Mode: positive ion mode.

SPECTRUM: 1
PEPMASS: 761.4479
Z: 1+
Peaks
(230.9921;0.06)
(249.0027;0.07) (C6H10NaO7S+)
(285.2409;0.08) (C17H33O3+)
(307.2227;0.05) (C17H32NaO3+)
(325.2332;0.48) (C17H34NaO4+)
(326.2367;0.12)
(535.4304;1.00) (C31H60NaO5+)
(536.4338;0.54)
END
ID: Tentatively the lipid SQDG 28:0 (C37H70O12S, [M+Na]+). tR 741 s.

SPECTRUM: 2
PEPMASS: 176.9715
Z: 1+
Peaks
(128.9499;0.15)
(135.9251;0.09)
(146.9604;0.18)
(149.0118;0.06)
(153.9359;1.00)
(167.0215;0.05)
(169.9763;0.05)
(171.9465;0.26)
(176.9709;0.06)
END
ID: Reads as inorganic or metal-containing ion. tR 847 s.

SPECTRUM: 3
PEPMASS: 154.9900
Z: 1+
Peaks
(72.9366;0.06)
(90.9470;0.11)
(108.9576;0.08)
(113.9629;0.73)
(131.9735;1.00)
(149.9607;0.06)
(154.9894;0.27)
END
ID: Reads as inorganic or metal-containing ion. tR 838 s.

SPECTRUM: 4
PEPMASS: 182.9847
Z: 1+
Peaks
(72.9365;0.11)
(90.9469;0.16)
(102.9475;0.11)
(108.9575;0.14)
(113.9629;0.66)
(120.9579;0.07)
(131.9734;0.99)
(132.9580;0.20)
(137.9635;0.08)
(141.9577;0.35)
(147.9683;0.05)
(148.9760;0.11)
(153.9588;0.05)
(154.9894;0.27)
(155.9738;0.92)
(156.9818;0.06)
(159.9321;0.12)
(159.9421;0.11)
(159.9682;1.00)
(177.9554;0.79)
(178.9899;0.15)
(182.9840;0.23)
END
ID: Reads as inorganic or metal-containing ion. tR 842 s.

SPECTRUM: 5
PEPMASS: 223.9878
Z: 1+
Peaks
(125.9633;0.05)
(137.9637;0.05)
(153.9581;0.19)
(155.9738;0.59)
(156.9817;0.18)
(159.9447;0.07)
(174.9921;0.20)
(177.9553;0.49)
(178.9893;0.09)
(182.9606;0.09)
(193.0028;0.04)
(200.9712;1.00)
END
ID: Reads as inorganic or metal-containing ion. tR 846 s.

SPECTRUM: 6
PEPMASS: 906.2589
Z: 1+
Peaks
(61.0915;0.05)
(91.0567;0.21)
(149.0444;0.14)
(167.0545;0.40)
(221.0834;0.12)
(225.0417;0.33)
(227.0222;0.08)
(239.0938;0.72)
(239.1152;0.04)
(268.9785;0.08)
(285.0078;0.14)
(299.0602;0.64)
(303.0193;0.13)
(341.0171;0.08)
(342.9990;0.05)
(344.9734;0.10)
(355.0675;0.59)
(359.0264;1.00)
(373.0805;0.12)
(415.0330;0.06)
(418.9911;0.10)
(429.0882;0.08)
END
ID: Reads as siloxane background ion. tR 781 s.

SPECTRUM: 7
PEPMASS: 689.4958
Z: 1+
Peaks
(98.8970;0.04)
(185.8756;0.04)
(195.0985;0.20) (C9H16NaO3+)
(260.9174;0.04)
(383.2408;0.08) (C21H35O6+)
(405.2227;0.53) (C21H34NaO6+)
(420.4756;0.04)
(435.4172;0.04) (C29H55O2+)
(447.3080;0.07) (C27H43O5+)
(495.4010;0.21)
(517.3832;0.69) (C30H54NaO5+ loss of C9H16O3)
(621.3938;0.04)
(632.4834;0.04)
(689.4916;1.00) (C39H70NaO8+ precursor)
END
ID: Best ion formula, uncertain: C39H70NaO8+. tR 738 s.

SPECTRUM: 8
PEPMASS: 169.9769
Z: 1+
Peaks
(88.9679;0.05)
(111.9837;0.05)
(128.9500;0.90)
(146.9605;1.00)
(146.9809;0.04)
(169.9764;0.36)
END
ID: Reads as inorganic or metal-containing ion. tR 845 s.

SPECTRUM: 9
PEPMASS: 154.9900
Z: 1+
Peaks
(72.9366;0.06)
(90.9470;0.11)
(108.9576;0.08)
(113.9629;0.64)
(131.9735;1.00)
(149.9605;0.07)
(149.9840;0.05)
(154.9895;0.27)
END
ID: Reads as inorganic or metal-containing ion. tR 852 s.

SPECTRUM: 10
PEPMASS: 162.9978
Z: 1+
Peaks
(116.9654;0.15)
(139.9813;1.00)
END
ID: Reads as inorganic or metal-containing ion. A better scan would help confirm this. tR 847 s.

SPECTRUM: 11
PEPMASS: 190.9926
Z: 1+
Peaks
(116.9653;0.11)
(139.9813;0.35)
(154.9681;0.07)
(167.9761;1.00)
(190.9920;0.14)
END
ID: Reads as inorganic or metal-containing ion. tR 851 s.

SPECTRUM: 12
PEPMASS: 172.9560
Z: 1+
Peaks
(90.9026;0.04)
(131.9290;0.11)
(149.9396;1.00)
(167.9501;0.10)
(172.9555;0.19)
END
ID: Reads as inorganic or metal-containing ion. tR 841 s.

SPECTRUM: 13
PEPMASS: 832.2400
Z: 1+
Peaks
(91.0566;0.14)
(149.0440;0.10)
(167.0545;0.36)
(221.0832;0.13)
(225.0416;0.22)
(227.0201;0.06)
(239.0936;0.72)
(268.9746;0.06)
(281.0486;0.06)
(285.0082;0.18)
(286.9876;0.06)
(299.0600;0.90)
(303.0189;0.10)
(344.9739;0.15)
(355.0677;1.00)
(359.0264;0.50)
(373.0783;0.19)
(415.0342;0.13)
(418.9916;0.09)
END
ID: Reads as siloxane background ion. tR 826 s.

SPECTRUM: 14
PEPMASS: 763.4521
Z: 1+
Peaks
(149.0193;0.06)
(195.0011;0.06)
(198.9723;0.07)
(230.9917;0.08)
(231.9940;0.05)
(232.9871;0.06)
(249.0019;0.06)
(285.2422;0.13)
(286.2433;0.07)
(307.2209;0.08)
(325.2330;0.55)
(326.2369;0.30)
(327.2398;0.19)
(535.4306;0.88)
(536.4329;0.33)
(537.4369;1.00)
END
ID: Best ion formula, uncertain: C37H70NaO12S+. What was isolated is the M+2 isotope of that ion. tR 732 s.

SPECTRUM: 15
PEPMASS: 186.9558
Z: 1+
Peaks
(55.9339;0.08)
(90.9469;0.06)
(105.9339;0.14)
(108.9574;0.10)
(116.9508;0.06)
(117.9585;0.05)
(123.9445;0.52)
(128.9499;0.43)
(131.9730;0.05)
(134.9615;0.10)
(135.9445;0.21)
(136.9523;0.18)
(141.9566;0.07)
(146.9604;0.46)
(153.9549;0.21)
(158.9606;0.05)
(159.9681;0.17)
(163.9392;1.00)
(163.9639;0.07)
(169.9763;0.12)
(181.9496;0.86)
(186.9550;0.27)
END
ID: Reads as inorganic or metal-containing ion. tR 845 s.

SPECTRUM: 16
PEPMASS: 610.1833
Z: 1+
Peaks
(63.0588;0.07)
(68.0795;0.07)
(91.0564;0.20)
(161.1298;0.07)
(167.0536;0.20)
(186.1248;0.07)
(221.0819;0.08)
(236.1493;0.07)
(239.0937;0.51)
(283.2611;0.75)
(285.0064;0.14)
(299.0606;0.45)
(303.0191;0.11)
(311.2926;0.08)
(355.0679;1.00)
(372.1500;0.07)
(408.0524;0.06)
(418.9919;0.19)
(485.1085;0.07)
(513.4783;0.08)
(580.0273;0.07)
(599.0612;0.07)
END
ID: Reads as siloxane background ion. A better scan would help confirm this. tR 825 s.

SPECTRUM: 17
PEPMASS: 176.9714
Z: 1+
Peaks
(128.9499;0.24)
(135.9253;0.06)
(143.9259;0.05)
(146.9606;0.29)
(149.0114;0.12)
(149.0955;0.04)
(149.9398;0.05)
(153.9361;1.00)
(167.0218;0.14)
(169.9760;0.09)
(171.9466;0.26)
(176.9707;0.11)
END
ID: Reads as inorganic or metal-containing ion. tR 849 s.

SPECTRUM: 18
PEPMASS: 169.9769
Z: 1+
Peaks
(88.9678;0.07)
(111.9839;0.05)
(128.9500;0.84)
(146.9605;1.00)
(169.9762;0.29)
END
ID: Reads as inorganic or metal-containing ion. tR 843 s.

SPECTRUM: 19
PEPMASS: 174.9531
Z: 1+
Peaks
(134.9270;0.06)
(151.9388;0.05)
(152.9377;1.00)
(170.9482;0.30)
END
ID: Reads as inorganic or metal-containing ion. tR 840 s.

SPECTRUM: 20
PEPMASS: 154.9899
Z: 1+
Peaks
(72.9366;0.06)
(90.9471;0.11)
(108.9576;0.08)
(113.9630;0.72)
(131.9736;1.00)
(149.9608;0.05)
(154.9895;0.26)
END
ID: Reads as inorganic or metal-containing ion. tR 839 s.

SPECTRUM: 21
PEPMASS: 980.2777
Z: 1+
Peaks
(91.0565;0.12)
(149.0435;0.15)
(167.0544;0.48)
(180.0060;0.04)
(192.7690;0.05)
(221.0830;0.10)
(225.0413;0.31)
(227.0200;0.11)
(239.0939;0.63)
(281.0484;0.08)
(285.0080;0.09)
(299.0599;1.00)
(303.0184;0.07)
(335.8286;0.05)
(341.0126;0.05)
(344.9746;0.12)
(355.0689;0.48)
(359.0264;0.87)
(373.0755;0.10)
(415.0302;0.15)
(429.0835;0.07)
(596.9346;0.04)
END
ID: Reads as siloxane background ion. tR 762 s.

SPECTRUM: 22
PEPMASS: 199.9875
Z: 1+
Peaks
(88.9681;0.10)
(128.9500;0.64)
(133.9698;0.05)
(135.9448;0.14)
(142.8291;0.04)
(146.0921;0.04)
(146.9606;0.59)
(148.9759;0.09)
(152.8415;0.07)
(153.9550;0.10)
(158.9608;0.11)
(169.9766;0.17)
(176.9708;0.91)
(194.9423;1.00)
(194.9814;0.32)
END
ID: Reads as inorganic or metal-containing ion. tR 851 s.

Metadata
Source given for the study: environmental samples
Acquired on: LTQ Orbitrap Elite
Material: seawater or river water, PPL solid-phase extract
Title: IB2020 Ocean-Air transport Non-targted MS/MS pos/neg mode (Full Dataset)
